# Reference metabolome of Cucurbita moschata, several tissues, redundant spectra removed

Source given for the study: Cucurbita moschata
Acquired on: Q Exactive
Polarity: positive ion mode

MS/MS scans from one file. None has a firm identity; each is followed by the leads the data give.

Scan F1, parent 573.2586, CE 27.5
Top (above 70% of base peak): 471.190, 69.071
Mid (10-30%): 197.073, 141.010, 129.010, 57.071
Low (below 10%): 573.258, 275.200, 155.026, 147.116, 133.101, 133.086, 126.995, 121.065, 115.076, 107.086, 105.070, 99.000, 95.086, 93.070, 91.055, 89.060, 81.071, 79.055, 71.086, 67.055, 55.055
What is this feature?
Low-mass fragments fit 115.076 C6H11O2+, 105.070 C8H9+, 93.070 C7H9+, 91.055 C7H7+, 89.060 C4H9O2+, 79.055 C6H7+.

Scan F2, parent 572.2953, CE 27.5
Top (above 70% of base peak): 513.223 [C23H39NaO9P+ loss of C3H9N], 104.107 [C5H14NO+]
High (30-70%): 389.230, 86.097 [C5H12N+]
Mid (10-30%): 572.296 [C26H48NNaO9P+ precursor], 146.982 [C2H5NaO4P+]
Low (below 10%): 105.070, 95.086, 93.071 [C7H9+], 91.055 [C7H7+], 81.070, 79.055 [C6H7+], 71.074, 70.066 [C4H8N+], 60.082 [C3H10N+]
Annotation?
Best ion formula, uncertain: C26H48NNaO9P+. (p = 0.56)

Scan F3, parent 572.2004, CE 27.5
Top (above 70% of base peak): 324.147 [C19H20N2O3+•], 70.041
Low (below 10%): 572.199 [C25H35ClN3O10+ precursor], 306.136, 181.041 [C10H10ClO+], 141.010 [C7H6ClO+], 127.039 [C6H7O3+], 109.029 [C6H5O2+], 87.008, 85.029 [C4H5O2+], 81.034 [C5H5O+], 69.034 [C4H5O+]
Annotation?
[M+H]+ of C25H34ClN3O10; a weak lead is CC(C)(COC1OC(COC(=O)CC(=O)O)C(O)C(O)C1O)C(O)(CCc1ccc(Cl)cc1)Cn1cncn1 or something close to it. (p = 0.52).
Candidates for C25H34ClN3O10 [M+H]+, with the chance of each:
- CC(C)(COC1OC(COC(=O)CC(=O)O)C(O)C(O)C1O)C(O)(CCc1ccc(Cl)cc1)Cn1cncn1: 0.40
- something else: 0.60

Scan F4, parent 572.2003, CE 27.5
Top (above 70% of base peak): 324.147 [C19H20N2O3+•], 70.041
Mid (10-30%): 572.200 [C25H35ClN3O10+ precursor], 141.010 [C7H6ClO+]
Low (below 10%): 306.137 [C16H21ClN3O+], 127.039 [C6H7O3+], 109.029 [C6H5O2+], 97.029 [C5H5O2+], 87.008 [C3H3O3+], 85.029 [C4H5O2+], 81.034 [C5H5O+], 69.034 [C4H5O+]
What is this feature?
[M+H]+ of C25H34ClN3O10; a weak lead is CC(C)(COC1OC(COC(=O)CC(=O)O)C(O)C(O)C1O)C(O)(CCc1ccc(Cl)cc1)Cn1cncn1 or something close to it. (p = 0.52).
Candidates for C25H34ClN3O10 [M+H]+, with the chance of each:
- CC(C)(COC1OC(COC(=O)CC(=O)O)C(O)C(O)C1O)C(O)(CCc1ccc(Cl)cc1)Cn1cncn1: 0.40
- something else: 0.60

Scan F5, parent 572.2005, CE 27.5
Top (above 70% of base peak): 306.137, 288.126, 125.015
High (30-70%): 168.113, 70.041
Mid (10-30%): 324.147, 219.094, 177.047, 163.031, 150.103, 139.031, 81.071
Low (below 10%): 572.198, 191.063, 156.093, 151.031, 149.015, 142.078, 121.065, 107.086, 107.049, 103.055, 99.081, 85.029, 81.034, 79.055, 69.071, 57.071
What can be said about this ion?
Low-mass fragments fit 168.113 C8H14N3O+, 150.103 C8H12N3+, 107.086 C8H11+, 107.049 C7H7O+, 99.081 C6H11O+, 81.071 C6H9+, 79.055 C6H7+. Ranked ion formulas (unconfirmed): C24H35N3O11P+ (score 0.36, explains 84%).

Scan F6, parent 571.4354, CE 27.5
Top (above 70% of base peak): 553.424, 459.347 [C29H47O4+], 105.070 [C8H9+], 95.086 [C7H11+], 81.071 [C6H9+], 69.071 [C5H9+], 67.055 [C5H7+]
High (30-70%): 571.438 [C36H59O5+ precursor], 157.101 [C12H13+], 147.117 [C11H15+], 145.101 [C11H13+], 143.086 [C11H11+], 133.101 [C10H13+], 131.086 [C10H11+], 119.086 [C9H11+], 109.102 [C8H13+], 107.086 [C8H11+], 97.065 [C6H9O+], 93.070 [C7H9+], 91.055 [C7H7+], 79.055 [C6H7+], 55.055 [C4H7+]
Mid (10-30%): 535.415 [C36H55O3+ loss of 2 H2O], 159.117 [C12H15+], 121.101 [C9H13+], 117.070 [C9H9+], 83.086 [C6H11+], 55.019 [C3H3O+]
Identity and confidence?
The ion is C36H59O5+. (p = 0.96)

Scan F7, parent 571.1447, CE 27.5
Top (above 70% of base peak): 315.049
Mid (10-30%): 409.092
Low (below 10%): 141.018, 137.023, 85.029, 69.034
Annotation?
C28H27O13+; most likely C28H26O13 as [M+H]+. No structure assigned.

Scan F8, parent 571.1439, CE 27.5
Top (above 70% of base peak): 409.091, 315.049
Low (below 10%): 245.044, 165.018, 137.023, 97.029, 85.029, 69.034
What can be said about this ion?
C28H27O13+; most likely C28H26O13 as [M+H]+. No structure assigned.

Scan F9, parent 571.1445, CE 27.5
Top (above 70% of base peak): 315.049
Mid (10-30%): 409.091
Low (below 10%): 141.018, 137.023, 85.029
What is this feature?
C28H27O13+; most likely C28H26O13 as [M+H]+. No structure assigned.

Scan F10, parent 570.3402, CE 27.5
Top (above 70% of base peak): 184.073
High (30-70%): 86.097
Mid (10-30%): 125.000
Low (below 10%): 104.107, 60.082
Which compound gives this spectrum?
Ranked ion formulas (unconfirmed): C26H53NO10P+ (score 0.58, explains 84%); C31H49NNaO7+ (score 0.37, explains 84%). If right, neutral C26H52NO10P, [M+H]+. Under C26H53NO10P+: assigned ions: 184.073 C5H15NO4P+, 125.000 C2H6O4P+, 86.097 C5H12N+, 60.082 C3H10N+.

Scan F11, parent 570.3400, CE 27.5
Top (above 70% of base peak): 184.073 [C5H15NO4P+], 104.107 [C5H14NO+]
High (30-70%): 86.097 [C5H12N+]
Mid (10-30%): 552.330 [C26H51NO9P+ loss of H2O], 534.319 [C26H49NO8P+ loss of 2 H2O], 452.241 [C20H39NO8P+], 125.000 [C2H6O4P+], 60.082 [C3H10N+]
Low (below 10%): 570.341 [C26H53NO10P+ precursor], 516.306, 98.985 [H4O4P+], 71.074
Which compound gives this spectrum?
A weak lead: LPC 18:1;O3, C26H52NO10P, [M+H]+. (p = 0.94)

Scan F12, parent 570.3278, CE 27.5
Top (above 70% of base peak): 570.327 [C29H48NO10+ precursor]
Mid (10-30%): 408.274, 334.237, 272.201, 229.155, 86.097, 70.066
Low (below 10%): 565.914, 409.092, 364.249 [C21H34NO4+], 342.240, 315.049, 303.050, 244.206 [C17H26N+], 229.118, 204.139 [C13H18NO+], 190.122 [C12H16NO+], 176.107 [C11H14NO+], 162.091 [C10H12NO+], 160.112 [C11H14N+], 146.096, 132.081, 118.065, 107.049 [C7H7O+], 97.029 [C5H5O2+], 85.029 [C4H5O2+], 84.081, 61.029
Which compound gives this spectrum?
Best ion formula, uncertain: C29H48NO10+. This spectrum alone may not be enough to confirm it. (p = 0.66)

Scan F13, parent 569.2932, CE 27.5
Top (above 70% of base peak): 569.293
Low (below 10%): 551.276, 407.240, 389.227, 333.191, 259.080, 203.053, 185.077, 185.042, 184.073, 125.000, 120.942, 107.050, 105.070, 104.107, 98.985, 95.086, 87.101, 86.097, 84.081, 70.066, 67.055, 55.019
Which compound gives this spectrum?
Low-mass fragments fit 107.050 C7H7O+, 105.070 C8H9+, 104.107 C5H14NO+, 86.097 C5H12N+, 84.081 C5H10N+. Commonly read as 104.107 (choline), though other structures fit.

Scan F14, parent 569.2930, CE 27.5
Top (above 70% of base peak): 569.293 [C27H46NaO11+ precursor]
Low (below 10%): 487.214, 471.218, 457.204 [C20H34NaO10+], 407.241 [C21H36NaO6+], 331.098, 253.130 [C10H21O7+], 107.049 [C7H7O+], 67.055 [C5H7+]
Which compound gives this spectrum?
Best ion formula, uncertain: C27H46NaO11+. (p = 0.57)

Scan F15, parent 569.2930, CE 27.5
Top (above 70% of base peak): 569.293 [C27H46NaO11+ precursor]
Low (below 10%): 487.217 [C21H36NaO11+ loss of C6H10], 471.219, 457.204 [C20H34NaO10+], 407.241 [C21H36NaO6+], 331.101 [C12H20NaO9+], 259.079 [C9H16NaO7+], 253.128 [C10H21O7+], 203.053 [C6H12NaO6+], 185.042 [C6H10NaO5+]
Identity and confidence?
C27H46NaO11+; most likely C27H46O11 as [M+Na]+. No structure assigned. (p = 0.90)

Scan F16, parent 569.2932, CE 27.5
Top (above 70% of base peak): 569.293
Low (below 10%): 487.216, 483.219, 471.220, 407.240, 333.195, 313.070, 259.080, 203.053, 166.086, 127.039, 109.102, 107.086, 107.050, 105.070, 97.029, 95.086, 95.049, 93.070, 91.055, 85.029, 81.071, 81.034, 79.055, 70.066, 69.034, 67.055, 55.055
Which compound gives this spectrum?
Low-mass fragments fit 127.039 C6H7O3+, 109.102 C8H13+, 107.086 C8H11+, 107.050 C7H7O+, 105.070 C8H9+, 97.029 C5H5O2+, 95.086 C7H11+, 95.049 C6H7O+, 93.070 C7H9+, 91.055 C7H7+, 85.029 C4H5O2+, 81.071 C6H9+, 79.055 C6H7+. Commonly read as 91.055 (benzyl or tropylium), though other structures fit.

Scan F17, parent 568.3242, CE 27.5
Top (above 70% of base peak): 184.073 [C5H15NO4P+]
High (30-70%): 86.097 [C5H12N+]
Mid (10-30%): 125.000 [C2H6O4P+]
Low (below 10%): 104.107 [C5H14NO+], 60.082 [C3H10N+]
Best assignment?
A weak lead: PC 18:1;O2, C26H50NO10P, [M+H]+. (p = 0.89)

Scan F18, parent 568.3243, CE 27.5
Top (above 70% of base peak): 184.073 [C5H15NO4P+], 104.107 [C5H14NO+]
High (30-70%): 86.097 [C5H12N+]
Mid (10-30%): 550.314, 452.240, 125.000 [C2H6O4P+], 60.082 [C3H10N+]
Low (below 10%): 568.325 [C26H51NO10P+ precursor], 532.303 [C26H47NO8P+ loss of 2 H2O], 98.985, 71.074
Identity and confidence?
A weak lead: PC 18:1;O2, C26H50NO10P, [M+H]+. (p = 0.82)

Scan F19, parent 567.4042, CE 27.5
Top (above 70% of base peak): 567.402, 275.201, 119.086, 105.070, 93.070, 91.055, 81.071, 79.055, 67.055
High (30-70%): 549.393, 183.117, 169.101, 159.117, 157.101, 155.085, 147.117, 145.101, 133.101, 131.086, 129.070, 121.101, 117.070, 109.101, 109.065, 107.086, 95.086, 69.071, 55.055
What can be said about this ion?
Low-mass fragments fit 169.101 C13H13+, 159.117 C12H15+, 157.101 C12H13+, 147.117 C11H15+, 133.101 C10H13+, 131.086 C10H11+, 129.070 C10H9+, 121.101 C9H13+, 119.086 C9H11+, 117.070 C9H9+, 109.101 C8H13+, 109.065 C7H9O+, 107.086 C8H11+, 105.070 C8H9+, 95.086 C7H11+, 93.070 C7H9+, 91.055 C7H7+, 81.071 C6H9+, 79.055 C6H7+. Commonly read as 91.055 (benzyl or tropylium), though other structures fit.
